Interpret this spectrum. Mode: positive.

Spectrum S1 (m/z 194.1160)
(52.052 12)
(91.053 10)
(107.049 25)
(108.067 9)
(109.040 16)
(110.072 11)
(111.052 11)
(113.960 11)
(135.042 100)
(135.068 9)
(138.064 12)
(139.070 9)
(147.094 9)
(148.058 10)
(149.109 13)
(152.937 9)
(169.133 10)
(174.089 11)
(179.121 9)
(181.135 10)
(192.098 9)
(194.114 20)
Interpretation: Precursor loses C3H9N to 135.042. Formula candidates: C11H16NO2+ (score 0.16, explains 33%). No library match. Eluted at 1.9 min.

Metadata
MS platform: maXis
Study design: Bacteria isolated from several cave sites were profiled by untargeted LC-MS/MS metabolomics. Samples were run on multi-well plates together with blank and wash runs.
Run type: blank
Dataset: Cave Bacteria Metabolic Profiling
Repository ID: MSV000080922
